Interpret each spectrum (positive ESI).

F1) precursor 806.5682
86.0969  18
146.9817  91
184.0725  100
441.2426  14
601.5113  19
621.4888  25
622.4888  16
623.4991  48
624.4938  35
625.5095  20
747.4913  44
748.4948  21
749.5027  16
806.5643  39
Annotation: Likely formula C46H80NO8P ([M+H]+, ion C46H81NO8P+). Class: Glycerophospholipids. Retention time: 430 s.
Annotated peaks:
- 86.0969 C5H12N+
- 441.2426 C30H33O3+
- 621.4888 C44H63NO+•
- 624.4938 C33H71NO7P+ loss of C13H10O
- 747.4913 C43H72O8P+ loss of C3H9N
- 806.5643 precursor

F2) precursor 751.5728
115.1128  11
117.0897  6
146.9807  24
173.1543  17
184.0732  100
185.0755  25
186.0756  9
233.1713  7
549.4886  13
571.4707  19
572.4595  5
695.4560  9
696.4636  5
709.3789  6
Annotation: Likely formula C43H79N2O6P ([M+H]+, ion C43H80N2O6P+). Class: Sphingolipids. Retention time: 390 s.
Annotated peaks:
- 117.0897 C6H13O2+

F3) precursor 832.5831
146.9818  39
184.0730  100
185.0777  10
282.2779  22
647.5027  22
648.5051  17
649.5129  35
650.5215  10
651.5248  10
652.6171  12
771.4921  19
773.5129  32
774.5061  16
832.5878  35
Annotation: Likely formula C48H82NO8P ([M+H]+, ion C48H83NO8P+). Retention time: 383 s.
Annotated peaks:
- 282.2779 C18H36NO+
- 647.5027 C43H67O4+ loss of C5H16NO4P
- 649.5129 C36H74O7P+ loss of C12H9NO
- 774.5061 C44H73NO8P+ loss of C4H10
- 832.5878 precursor

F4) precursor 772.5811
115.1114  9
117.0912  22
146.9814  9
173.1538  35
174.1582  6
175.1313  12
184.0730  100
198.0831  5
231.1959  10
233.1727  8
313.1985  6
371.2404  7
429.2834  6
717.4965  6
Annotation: Ion formula probably C43H83NO8P+. Retention time: 429 s.
Annotated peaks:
- 115.1114 C7H15O+
- 117.0912 C6H13O2+
- 173.1538 C10H21O2+
- 175.1313 C9H19O3+

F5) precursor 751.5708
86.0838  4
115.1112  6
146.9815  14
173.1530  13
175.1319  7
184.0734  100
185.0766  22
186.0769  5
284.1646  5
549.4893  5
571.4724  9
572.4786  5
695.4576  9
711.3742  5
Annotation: Likely formula C43H79N2O6P ([M+H]+, ion C43H80N2O6P+). This scan alone may not settle the call. Retention time: 388 s.
Annotated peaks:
- 115.1112 C7H15O+
- 173.1530 C10H21O2+
- 175.1319 C9H19O3+
- 284.1646 C18H22NO2+

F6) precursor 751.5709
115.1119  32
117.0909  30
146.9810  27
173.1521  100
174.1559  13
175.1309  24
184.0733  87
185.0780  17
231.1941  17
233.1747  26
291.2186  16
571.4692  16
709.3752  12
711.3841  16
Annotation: A weak lead: SM 36:2;O2, C41H81N2O6P, [M+Na]+. The call may need more than this one scan. Retention time: 405 s.
Annotated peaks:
- 115.1119 C7H15O+
- 117.0909 C6H13O2+
- 146.9810 C2H5NaO4P+
- 173.1521 C10H21O2+
- 231.1941 C13H27O3+

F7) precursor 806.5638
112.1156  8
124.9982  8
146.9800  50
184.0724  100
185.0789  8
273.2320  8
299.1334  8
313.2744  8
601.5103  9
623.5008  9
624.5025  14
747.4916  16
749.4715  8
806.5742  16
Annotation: A weak lead: PC 38:6, C46H80NO8P, [M+H]+. This scan alone may not settle the call. Retention time: 421 s.
Annotated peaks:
- 747.4916 C43H72O8P+ loss of C3H9N
- 806.5742 precursor

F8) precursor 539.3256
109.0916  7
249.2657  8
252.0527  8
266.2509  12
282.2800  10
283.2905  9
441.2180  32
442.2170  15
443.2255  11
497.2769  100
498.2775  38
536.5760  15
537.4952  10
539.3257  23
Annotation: Ion formula probably C31H49NaO4P+. Another ion of the same compound would help confirm this. Retention time: 436 s.

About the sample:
Organism or sample type: Mus musculus
Instrument: impact
Study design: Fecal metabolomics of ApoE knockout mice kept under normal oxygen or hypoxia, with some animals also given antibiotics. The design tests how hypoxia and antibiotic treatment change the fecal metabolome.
Genotype: ApoE knockout
Material: feces
Project: ApoE-Knockout Mice Hypoxia Antibiotics
Tags: Fecal, Mouse, Hypoxia
MassIVE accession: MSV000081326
